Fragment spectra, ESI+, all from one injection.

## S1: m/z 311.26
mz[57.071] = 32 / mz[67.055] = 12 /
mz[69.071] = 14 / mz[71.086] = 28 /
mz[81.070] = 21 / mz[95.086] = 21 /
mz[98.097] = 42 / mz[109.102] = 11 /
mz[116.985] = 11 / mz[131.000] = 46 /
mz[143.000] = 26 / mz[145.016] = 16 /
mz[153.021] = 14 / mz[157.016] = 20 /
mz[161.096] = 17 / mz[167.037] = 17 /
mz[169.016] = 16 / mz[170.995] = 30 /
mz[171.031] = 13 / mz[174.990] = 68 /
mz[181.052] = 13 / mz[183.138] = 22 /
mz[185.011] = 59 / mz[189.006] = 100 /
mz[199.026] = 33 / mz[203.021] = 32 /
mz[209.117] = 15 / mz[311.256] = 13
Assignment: Small ions: 98.097 C6H12N+, 95.086 C7H11+, 81.070 C6H9+, 71.086 C5H11+, 67.055 C5H7+. RT 7.2 min.

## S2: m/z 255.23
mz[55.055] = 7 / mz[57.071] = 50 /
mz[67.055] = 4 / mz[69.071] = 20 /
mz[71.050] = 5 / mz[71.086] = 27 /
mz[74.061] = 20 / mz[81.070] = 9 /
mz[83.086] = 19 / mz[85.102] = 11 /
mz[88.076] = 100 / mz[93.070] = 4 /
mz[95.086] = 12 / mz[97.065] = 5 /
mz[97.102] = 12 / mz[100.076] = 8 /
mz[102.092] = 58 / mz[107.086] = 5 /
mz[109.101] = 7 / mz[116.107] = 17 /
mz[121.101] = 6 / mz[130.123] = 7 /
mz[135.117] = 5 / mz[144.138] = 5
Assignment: Small ions: 109.101 C8H13+. RT 7.2 min.

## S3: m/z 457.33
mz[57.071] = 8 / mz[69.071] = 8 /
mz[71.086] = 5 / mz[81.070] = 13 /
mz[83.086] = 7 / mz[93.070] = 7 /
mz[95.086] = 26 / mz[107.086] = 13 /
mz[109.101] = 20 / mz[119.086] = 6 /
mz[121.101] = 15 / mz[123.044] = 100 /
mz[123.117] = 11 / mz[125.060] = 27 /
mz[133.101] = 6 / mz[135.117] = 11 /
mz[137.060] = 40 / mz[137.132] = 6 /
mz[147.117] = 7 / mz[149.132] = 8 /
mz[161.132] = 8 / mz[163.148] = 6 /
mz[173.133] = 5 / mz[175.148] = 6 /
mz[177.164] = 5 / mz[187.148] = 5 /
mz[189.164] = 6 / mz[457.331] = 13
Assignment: Small ions: 125.060 C7H9O2+, 123.044 C7H7O2+, 109.101 C8H13+, 95.086 C7H11+, 81.070 C6H9+. RT 7.2 min.

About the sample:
Sample origin: Euphorbiaceae
MS platform: Q-Exactive Plus
Preparation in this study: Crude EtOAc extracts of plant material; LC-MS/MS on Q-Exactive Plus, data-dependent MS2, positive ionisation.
Extract: ethyl acetate
Setting: New Caledonia
Method: Q-Exactive Plus, ddMS2, positive mode
Material: plant crude extract
Project: New Caledonian Euphorbiaceae part2
MassIVE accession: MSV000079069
